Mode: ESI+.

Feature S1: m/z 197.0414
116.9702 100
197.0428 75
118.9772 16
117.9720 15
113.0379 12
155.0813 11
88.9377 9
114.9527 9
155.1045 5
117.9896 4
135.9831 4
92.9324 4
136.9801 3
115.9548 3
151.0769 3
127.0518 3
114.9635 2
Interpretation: Likely inorganic or metal-containing ion. Estimated probability 0.80. It comes off at 12.9 min.

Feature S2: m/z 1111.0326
1111.0389 100 C72H136NO6+ (precursor)
813.7700 21 C54H101O4+
811.7546 18 C54H99O4+
601.5193 15
1094.0120 5 C72H133O6+ (NH3 lost)
905.7596 3
615.5361 3 C40H71O4+
797.7404 2 C53H97O4+
599.5030 1
825.7682 1 C55H101O4+
587.5035 1
603.5400 1
1107.5038 1
589.5194 1
Interpretation: Ion formula probably C72H136NO6+. It comes off at 12.4 min.

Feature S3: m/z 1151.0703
1151.0697 100 C75H140NO6+ (precursor)
853.8021 22 C57H105O4+
1134.0422 12 C75H137O6+ (NH3 lost)
851.7858 8 C57H103O4+
599.5044 7
601.5184 5
627.5349 1
825.7717 1 C55H101O4+
1116.0289 1 C75H135O5+ (H2O + NH3 lost)
1147.4271 1
849.7732 1
605.5515 1
823.7560 1
877.8007 1
827.7839 1
577.5204 1
629.5499 1
Interpretation: Ion formula probably C75H140NO6+. It comes off at 12.6 min.

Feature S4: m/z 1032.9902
1032.9912 100 C66H130NO6+ (precursor)
733.7079 25 C48H93O4+
759.7233 13 C50H95O4+
731.6911 10 C48H91O4+
577.5192 8 C37H69O4+
605.5516 8 C39H73O4+
879.7450 4
633.5826 4 C41H77O4+
703.6592 3 C46H87O4+
619.5687 3 C40H75O4+
745.7061 3 C49H93O4+
773.7340 2
675.6317 2 C44H83O4+
647.5964 2 C42H79O4+
787.7557 2 C52H99O4+
661.6123 2 C43H81O4+
717.6771 2 C47H89O4+
591.5342 2 C38H71O4+
537.4857 1
689.6450 1 C45H85O4+
563.5045 1
1029.7048 1
Interpretation: Ion formula probably C66H130NO6+. It comes off at 12.2 min.

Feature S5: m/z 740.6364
740.6359 100 C44H86NO7+ (precursor)
467.3734 50 C28H51O5+
551.5055 17 C35H67O4+ (C9H19NO3 lost)
577.5208 8 C37H69O4+ (C7H17NO3 lost)
579.5308 6
439.3412 4 C26H47O5+
495.3951 3
441.3583 3 C26H49O5+
705.5797 3
705.6044 2 C44H81O6+ (H2O + NH3 lost)
495.4183 2
466.3619 2
440.3513 2
467.2975 1
705.5468 1
575.5078 1
467.3286 1
439.3854 1
239.2370 1
Interpretation: Ion formula probably C44H86NO7+. It comes off at 13.9 min.

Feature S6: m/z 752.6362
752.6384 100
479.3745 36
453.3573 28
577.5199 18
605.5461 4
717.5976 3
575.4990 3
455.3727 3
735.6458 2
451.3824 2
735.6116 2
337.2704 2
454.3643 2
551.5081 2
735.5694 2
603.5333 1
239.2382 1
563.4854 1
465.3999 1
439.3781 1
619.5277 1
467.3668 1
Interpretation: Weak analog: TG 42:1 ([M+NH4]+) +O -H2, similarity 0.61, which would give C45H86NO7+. It comes off at 13.4 min.

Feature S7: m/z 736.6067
736.6104 100 C44H82NO7+ (precursor)
437.3277 18 C26H45O5+
575.5039 15 C37H67O4+ (C7H15NO3 lost)
603.5330 12 C39H71O4+ (C5H11NO3 lost)
463.3388 11
439.3468 10
577.5183 4 C37H69O4+ (C7H13NO3 lost)
463.3678 4 C28H49NO4+•
437.3655 3 C27H49O4+
491.3704 3
617.4952 3
463.3864 2
719.5877 2 C44H79O7+ (NH3 lost)
465.3792 2 C25H53O7+
479.3562 2
465.3571 2 C28H49O5+
603.5698 2 C40H75O3+ (C4H7NO4 lost)
439.3878 2
701.4722 1
601.5082 1
493.3918 1 C30H53O5+
437.2953 1
Interpretation: Ion formula probably C44H82NO7+. Estimated probability 0.61. It comes off at 13.2 min.
Structure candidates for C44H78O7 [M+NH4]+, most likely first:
- CCC=CCCCCOC(CCCCC(=O)OCC(CO)COC(=O)CCCCCCCC=CCC=CCCCCC)OCCCCC=CCC, p=0.15
- CCCCCC=CCC=CCCCCCCCC(=O)OCC(CO)COC(=O)CCC(OCCC=CCCCCC)OCCC=CCCCCC, p=0.13
- not listed, p=0.72

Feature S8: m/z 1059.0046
1059.0076 100 C68H132NO6+ (precursor)
759.7239 26 C50H95O4+
785.7402 12 C52H97O4+
603.5365 8 C39H71O4+
761.7387 8 C50H97O4+
577.5199 7
799.7572 4 C53H99O4+
563.5046 4
575.5045 3
757.7081 2 C50H93O4+
771.7272 2 C51H95O4+
1041.9806 2 C68H129O6+ (NH3 lost)
591.5369 2 C38H71O4+
687.6304 1 C45H83O4+
673.6173 1 C44H81O4+
773.7434 1 C51H97O4+
787.7572 1
631.5657 1
1055.6398 1
659.5950 1
549.4905 1
813.7668 1
Interpretation: Likely formula C68H128O6 ([M+NH4]+, ion C68H132NO6+). Estimated probability 0.78. It comes off at 12.3 min.

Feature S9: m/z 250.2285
250.2280 100 C15H28N3+ (precursor)
166.1344 69 C9H16N3+ (C6H12 lost)
208.1817 59 C12H22N3+ (C3H6 lost)
124.0879 48 C6H10N3+ (C9H18 lost)
167.1395 4
208.1445 3
84.0844 3
123.0797 3
83.0649 3
107.0663 2
208.1112 2
166.0665 2
166.0954 2
125.1078 2
Interpretation: Likely formula C15H27N3 ([M+H]+, ion C15H28N3+). Estimated probability 0.87. It comes off at 13.3 min.

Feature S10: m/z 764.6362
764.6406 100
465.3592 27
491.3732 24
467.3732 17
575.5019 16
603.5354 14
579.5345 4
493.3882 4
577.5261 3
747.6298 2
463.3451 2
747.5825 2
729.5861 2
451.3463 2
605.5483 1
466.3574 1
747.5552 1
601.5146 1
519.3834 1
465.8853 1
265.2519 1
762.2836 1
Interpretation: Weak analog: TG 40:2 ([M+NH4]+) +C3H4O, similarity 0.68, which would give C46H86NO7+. It comes off at 13.5 min.

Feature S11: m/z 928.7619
629.5520 100
631.5668 75
601.5195 67
911.8013 35
603.5350 22
627.5334 17
599.5048 12
628.5437 9
896.7504 9
630.5530 8
893.7269 8
605.5475 7 C37H74NaO4+
606.5510 7
877.7269 5
893.7896 5
613.4860 5
655.5621 4 C41H76NaO4+
579.5325 4
771.7185 4
602.5231 3
629.4919 3
577.5256 3
Interpretation: Ion formula probably C55H103NNaO8+. This ion alone may not settle the call. Estimated probability 0.78. It comes off at 12.1 min.

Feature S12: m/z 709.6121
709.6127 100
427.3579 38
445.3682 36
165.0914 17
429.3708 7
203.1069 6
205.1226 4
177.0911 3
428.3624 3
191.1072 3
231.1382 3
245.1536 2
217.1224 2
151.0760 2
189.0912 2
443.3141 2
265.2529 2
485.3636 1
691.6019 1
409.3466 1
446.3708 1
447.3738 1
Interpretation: Tentative formulas, best first: C47H81O4+ 0.89. Top candidate: [M+H]+ of C47H80O4. If C47H81O4+: fragment formulas: 445.3682 C29H49O3+, 443.3141 C28H43O4+, 429.3708 C29H49O2+, 427.3579 C29H47O2+, 265.2529 C18H33O+, 245.1536 C16H21O2+, 231.1382 C15H19O2+, 217.1224 C14H17O2+, 205.1226 C13H17O2+, 203.1069 C13H15O2+, 191.1072 C12H15O2+, 189.0912 C12H13O2+, 177.0911 C11H13O2+, 165.0914 C10H13O2+, 151.0760 C9H11O2+. It comes off at 12.3 min.

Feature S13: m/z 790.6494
790.6574 100 C48H88NO7+ (precursor)
605.5507 60 C39H73O4+ (C9H15NO3 lost)
491.3735 34 C30H51O5+
493.3888 23 C30H53O5+
601.5182 22 C39H69O4+ (C9H19NO3 lost)
517.3907 10 C32H53O5+
773.6345 8 C48H85O7+ (NH3 lost)
603.5350 3 C39H71O4+ (C9H17NO3 lost)
477.3562 2
519.4330 1
575.4969 1
577.5182 1
615.5074 1
604.5416 1
629.5380 1
519.4034 1
Interpretation: Ion formula probably C48H88NO7+. It comes off at 12.9 min.

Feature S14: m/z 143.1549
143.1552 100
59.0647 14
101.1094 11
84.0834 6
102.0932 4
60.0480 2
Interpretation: Ion formula probably C8H19N2+. The call may need more than this one scan. It comes off at 13.2 min.

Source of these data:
Organism listed for the study: Homo sapiens/Rattus norvegicus
This injection: method: QTOF positive mode
Dataset: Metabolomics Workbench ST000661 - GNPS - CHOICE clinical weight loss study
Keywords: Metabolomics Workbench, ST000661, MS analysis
